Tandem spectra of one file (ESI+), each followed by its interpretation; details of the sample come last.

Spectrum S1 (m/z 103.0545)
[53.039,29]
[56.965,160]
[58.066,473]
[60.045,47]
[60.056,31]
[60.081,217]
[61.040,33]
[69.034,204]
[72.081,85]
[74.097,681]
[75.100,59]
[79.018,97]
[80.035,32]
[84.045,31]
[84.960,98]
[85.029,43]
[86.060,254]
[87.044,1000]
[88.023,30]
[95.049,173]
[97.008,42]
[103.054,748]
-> Tentative composition C8H7+. This spectrum alone may not be enough to confirm it. Observed at 0.5 min.

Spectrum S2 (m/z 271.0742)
[70.066,81] C4H8N+
[72.081,52] C4H10N+
[84.081,121] C5H10N+
[98.097,38]
[116.107,47]
[133.065,57] C9H9O+
[134.060,140] C8H8NO+
[149.071,35]
[150.055,220] C8H8NO2+
[152.070,1000] C8H10NO2+
[153.074,102]
[163.086,43] C9H11N2O+
[166.074,37]
[173.128,37]
[175.087,70] C10H11N2O+ (loss of CH4O3S)
[176.094,228] C10H12N2O+•
[193.086,30]
[219.076,174] C11H11N2O3+ (loss of H4OS)
[220.083,36]
[227.084,199] C10H15N2O2S+ (loss of CO2)
[237.087,101] C11H13N2O4+ (loss of H2S)
[271.074,465] C11H15N2O4S+ (precursor)
-> Likely formula C11H14N2O4S ([M+H]+, ion C11H15N2O4S+). (p = 0.77). Observed at 0.5 min.
Ranked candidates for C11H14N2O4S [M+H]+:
Cc1ncc(CO)c(C2NC(C(=O)O)CS2)c1O, p=0.23
Cc1ncc(CO)c(C=NC(CS)C(=O)O)c1O (in silico), p=0.04
something else, p=0.73

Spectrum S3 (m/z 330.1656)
[70.066,145] C4H8N+
[72.081,257] C4H10N+
[82.010,27]
[86.097,146] C5H12N+
[88.040,31]
[116.071,1000] C5H10NO2+
[124.927,28]
[143.118,30]
[148.061,63] C5H10NO4+
[149.059,37]
[156.077,38]
[157.134,37]
[169.097,70] C8H13N2O2+
[171.806,32]
[185.128,41] C9H17N2O2+
[187.108,94] C8H15N2O3+
[215.103,79] C9H15N2O4+
[231.098,70] C9H15N2O5+ (loss of C5H9NO)
[293.122,36]
[309.837,38]
-> Likely Val-Asp-Pro, CC(C)C(N)C(=O)NC(CC(=O)O)C(=O)N1CCCC1C(=O)O or a close isomer (C14H23N3O6, [M+H]+). Likely class: Carboxylic acids and derivatives. (p = 0.75). Observed at 0.5 min.
Ranked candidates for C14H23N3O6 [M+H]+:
Val-Asp-Pro, CC(C)C(N)C(=O)NC(CC(=O)O)C(=O)N1CCCC1C(=O)O, p=0.75
something else, p=0.25

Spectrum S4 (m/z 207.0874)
[71.050,307] C4H7O+
[87.044,23]
[103.039,23]
[137.046,1000] C5H5N4O+ (loss of C4H6O)
[138.049,54]
[156.975,20]
[184.969,33]
[207.087,961] C9H11N4O2+ (precursor)
-> Likely formula C9H10N4O2 ([M+H]+, ion C9H11N4O2+). (p = 0.81). Observed at 0.6 min.
Ranked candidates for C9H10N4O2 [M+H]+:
CC(=O)CCn1cnc2c(=O)[nH]cnc21 (in silico), p=0.09
CC(=O)CCn1cnc2nc[nH]c(=O)c21 (in silico), p=0.05
9-(oxolan-2-yl)-1H-purin-6-one, O=c1[nH]cnc2c1ncn2C1CCCO1, p=0.04
9-[(Z)-4-hydroxybut-2-enyl]-1H-purin-6-one, O=c1[nH]cnc2c1ncn2CC=CCO, p=0.03
something else, p=0.79

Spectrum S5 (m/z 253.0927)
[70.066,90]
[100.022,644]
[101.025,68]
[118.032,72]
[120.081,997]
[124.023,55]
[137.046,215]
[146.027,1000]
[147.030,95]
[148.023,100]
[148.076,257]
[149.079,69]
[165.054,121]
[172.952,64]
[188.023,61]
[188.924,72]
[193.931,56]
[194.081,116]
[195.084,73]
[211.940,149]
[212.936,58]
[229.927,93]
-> Tentative composition C10H13N4O4+. Another ion of the same compound would help confirm this. Observed at 0.4 min.

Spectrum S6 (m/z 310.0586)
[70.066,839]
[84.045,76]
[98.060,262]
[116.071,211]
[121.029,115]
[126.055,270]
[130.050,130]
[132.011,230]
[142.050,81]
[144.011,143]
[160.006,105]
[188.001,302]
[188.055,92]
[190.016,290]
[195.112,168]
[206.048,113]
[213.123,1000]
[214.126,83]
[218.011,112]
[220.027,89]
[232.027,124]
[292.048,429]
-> Precursor loses H2O to 292.048. Fragments with one fitting formula: 142.050 C6H8NO3+, 130.050 C5H8NO3+, 126.055 C6H8NO2+, 116.071 C5H10NO2+, 98.060 C5H8NO+, 84.045 C4H6NO+, 70.066 C4H8N+. No confident formula. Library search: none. Observed at 0.4 min.

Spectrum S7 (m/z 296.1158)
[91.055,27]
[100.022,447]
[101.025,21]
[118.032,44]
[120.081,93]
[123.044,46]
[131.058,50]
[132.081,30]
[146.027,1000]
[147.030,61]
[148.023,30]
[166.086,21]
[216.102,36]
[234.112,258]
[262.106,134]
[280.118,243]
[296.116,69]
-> Fragments with one fitting formula: 120.081 C8H10N+. Ranked ion formulas (unconfirmed): C11H22NO6S+ (56% of fragment height). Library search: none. Observed at 0.6 min.

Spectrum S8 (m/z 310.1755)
[70.066,786] C4H8N+
[71.069,55]
[98.060,171] C5H8NO+
[100.022,62]
[113.060,52] C6H9O2+
[115.949,38]
[116.071,227] C5H10NO2+
[120.081,195] C8H10N+
[126.055,183] C6H8NO2+
[136.075,78] C8H10NO+
[165.054,78] C9H9O3+
[166.086,60] C9H12NO2+
[177.102,71] C10H13N2O+
[180.088,265]
[182.081,116] C9H12NO3+
[195.113,119] C10H15N2O2+
[213.123,1000] C10H17N2O3+ (loss of C5H7NO)
[214.126,131]
[215.139,45] C10H19N2O3+ (loss of C5H5NO)
[262.104,43]
[282.935,47]
[310.176,360] C15H24N3O4+ (precursor)
-> Likely Pro-Pro-Pro, O=C(O)C1CCCN1C(=O)C1CCCN1C(=O)C1CCCN1 or a close isomer (C15H23N3O4, [M+H]+). Likely class: Polypeptides. (p = 0.75). Observed at 0.6 min.
Ranked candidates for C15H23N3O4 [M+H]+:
Pro-Pro-Pro, O=C(O)C1CCCN1C(=O)C1CCCN1C(=O)C1CCCN1, p=0.75
something else, p=0.25

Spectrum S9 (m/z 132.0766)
[69.070,25]
[72.938,72]
[74.024,174] C2H4NO2+ (loss of C2H6N2)
[86.097,605]
[87.056,32]
[87.100,34]
[88.040,125] C3H6NO2+ (loss of CH4N2)
[90.055,1000] C3H8NO2+ (loss of CH2N2)
[90.948,24]
[91.059,38]
[103.054,207]
[104.058,87]
[113.964,52]
[114.066,29]
[132.077,653] C4H10N3O2+ (precursor)
-> [M+H]+ of C4H9N3O2, probably Creatine, CN(CC(=O)O)C(=N)N. Likely class: Carboxylic acids and derivatives. (p = 0.85). Observed at 0.5 min.
Ranked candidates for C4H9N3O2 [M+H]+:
Creatine, CN(CC(=O)O)C(=N)N, p=0.85
something else, p=0.15

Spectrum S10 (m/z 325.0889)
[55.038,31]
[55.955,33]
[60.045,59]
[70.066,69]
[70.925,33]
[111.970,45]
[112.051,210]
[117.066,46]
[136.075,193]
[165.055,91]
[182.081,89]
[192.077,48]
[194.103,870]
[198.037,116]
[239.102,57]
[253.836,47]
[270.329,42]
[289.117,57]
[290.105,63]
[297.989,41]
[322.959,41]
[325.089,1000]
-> Tentative composition C13H18NaO8+. This scan alone may not settle the call. Observed at 0.5 min.

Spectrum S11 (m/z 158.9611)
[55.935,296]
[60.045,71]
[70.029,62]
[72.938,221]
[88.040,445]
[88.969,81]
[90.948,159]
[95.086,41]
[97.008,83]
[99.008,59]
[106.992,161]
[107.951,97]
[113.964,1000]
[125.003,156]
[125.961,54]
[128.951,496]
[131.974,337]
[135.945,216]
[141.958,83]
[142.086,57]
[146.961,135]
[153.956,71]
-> Reads as inorganic or metal-containing ion. (p = 0.80). Observed at 0.4 min.

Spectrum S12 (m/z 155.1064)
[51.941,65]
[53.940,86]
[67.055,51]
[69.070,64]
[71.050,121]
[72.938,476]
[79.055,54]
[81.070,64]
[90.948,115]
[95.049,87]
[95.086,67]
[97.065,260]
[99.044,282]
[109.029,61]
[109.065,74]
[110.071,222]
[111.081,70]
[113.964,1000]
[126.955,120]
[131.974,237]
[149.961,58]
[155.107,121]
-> Likely formula C9H14O2 ([M+H]+, ion C9H15O2+). Much of the strong signal is not assigned to this ion. Observed at 0.6 min.

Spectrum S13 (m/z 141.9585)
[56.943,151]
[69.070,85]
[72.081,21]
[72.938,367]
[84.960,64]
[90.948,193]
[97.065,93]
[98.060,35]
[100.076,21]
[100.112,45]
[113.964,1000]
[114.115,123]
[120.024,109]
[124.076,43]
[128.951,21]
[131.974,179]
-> Reads as inorganic or metal-containing ion. (p = 0.80). Observed at 0.4 min.

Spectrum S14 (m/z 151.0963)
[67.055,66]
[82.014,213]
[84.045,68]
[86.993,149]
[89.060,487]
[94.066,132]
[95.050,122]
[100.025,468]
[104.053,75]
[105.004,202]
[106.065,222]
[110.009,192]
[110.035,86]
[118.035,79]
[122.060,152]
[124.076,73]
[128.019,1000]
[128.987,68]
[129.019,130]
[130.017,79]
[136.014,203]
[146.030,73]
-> Composition C6H15O4+; not identified further. Much of the strong signal is not assigned to this ion. Observed at 0.4 min.

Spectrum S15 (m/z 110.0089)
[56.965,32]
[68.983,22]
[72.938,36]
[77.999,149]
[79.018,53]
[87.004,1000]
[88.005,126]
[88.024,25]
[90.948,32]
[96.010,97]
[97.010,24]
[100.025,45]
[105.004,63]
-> Probably not a sample metabolite as such: magnesium adduct ion, MgC3H4NO2+. (p = 0.94). Observed at 0.6 min.

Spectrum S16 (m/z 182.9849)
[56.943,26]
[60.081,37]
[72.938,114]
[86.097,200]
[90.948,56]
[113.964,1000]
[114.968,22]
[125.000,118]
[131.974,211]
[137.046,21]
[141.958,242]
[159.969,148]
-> Reads as inorganic or metal-containing ion. (p = 0.80). Observed at 0.5 min.

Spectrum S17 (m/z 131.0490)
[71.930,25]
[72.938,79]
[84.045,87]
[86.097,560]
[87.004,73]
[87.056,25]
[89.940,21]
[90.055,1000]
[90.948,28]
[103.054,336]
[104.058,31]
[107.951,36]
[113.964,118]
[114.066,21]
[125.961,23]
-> Precursor loses CO to 103.054. Fragments with one fitting formula: 103.054 C8H7+. No confident formula. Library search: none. Observed at 0.5 min.

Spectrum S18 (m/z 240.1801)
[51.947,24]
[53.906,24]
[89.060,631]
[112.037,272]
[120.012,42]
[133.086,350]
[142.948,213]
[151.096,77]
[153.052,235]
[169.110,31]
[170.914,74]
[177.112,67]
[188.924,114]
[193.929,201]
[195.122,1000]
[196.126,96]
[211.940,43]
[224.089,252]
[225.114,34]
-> Tentatively 3,6,9,12-Tetraoxatetradecan-1-ol, CCOCCOCCOCCOCCO (C10H22O5, [M+NH4]+). Observed at 0.6 min.

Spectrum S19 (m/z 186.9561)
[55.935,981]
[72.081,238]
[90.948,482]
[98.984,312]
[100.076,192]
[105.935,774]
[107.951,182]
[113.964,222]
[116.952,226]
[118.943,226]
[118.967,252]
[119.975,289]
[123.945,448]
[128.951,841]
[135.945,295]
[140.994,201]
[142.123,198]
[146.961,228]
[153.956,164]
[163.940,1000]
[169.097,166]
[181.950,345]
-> Reads as inorganic or metal-containing ion. (p = 0.80). Observed at 0.5 min.

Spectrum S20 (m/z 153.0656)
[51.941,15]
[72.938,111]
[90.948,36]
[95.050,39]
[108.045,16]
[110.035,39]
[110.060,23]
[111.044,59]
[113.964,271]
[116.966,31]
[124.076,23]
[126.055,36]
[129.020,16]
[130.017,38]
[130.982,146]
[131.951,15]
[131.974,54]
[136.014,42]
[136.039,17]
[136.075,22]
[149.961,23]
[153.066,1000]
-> Likely formula C7H8N2O2 ([M+H]+, ion C7H9N2O2+). Observed at 0.4 min.

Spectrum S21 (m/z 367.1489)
[70.066,133] C4H8N+
[120.081,1000] C8H10N+
[130.065,113] C9H8N+
[136.076,803] C8H10NO+
[144.081,374] C10H10N+
[156.080,282] C11H10N+
[166.086,591] C9H12NO2+
[167.089,96]
[168.081,99] C12H10N+
[170.060,161] C11H8NO+
[182.081,100] C9H12NO3+
[184.075,133] C12H10NO+
[188.070,330] C11H10NO2+
[202.086,198] C12H12NO2+
[222.044,252]
[229.097,499] C13H13N2O2+
[230.081,677] C13H12NO3+
[247.108,412] C13H15N2O3+
[254.081,152] C15H12NO3+
[332.113,189] C17H18NO6+ (loss of H2O + NH3)
[350.124,112] C17H20NO7+ (loss of NH3)
[367.149,208] C17H23N2O7+ (precursor)
-> Likely formula C17H22N2O7 ([M+H]+, ion C17H23N2O7+). (p = 0.78). Observed at 0.5 min.
Ranked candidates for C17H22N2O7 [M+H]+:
Tryptophan 2-C-mannoside, NC(Cc1c(C2OC(CO)C(O)C(O)C2O)[nH]c2ccccc12)C(=O)O, p=0.28
1-beta-D-Glucopyranosyl-L-tryptophan, NC(Cc1cn(C2OC(CO)C(O)C(O)C2O)c2ccccc12)C(=O)O, p=0.07
something else, p=0.65

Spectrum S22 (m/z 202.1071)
[60.045,137] C2H6NO+
[70.066,72] C4H8N+
[70.085,60]
[86.097,946] C5H12N+
[116.975,81]
[122.896,60]
[128.950,64]
[132.102,1000] C6H14NO2+ (loss of C3H2O2)
[132.969,188]
[133.105,101]
[139.075,80] C8H11O2+ (loss of CH5NO2)
[142.086,94] C7H12NO2+ (loss of C2H4O2)
[152.812,66]
[156.138,62]
[156.975,71]
[157.133,223]
[160.964,92]
[162.007,83]
[178.975,98]
[179.991,231]
[183.150,88]
[202.107,142] C9H16NO4+ (precursor)
-> Likely formula C9H15NO4 ([M+H]+, ion C9H16NO4+). Likely class: Carboxylic acids and derivatives. (p = 0.73). Observed at 0.6 min.

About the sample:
Organism or sample type: Homo sapiens
Mass spectrometer: Q Exactive
Study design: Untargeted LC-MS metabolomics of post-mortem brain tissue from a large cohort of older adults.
Material: brain tissue
Study: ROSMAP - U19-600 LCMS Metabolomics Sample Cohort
Tags: brain
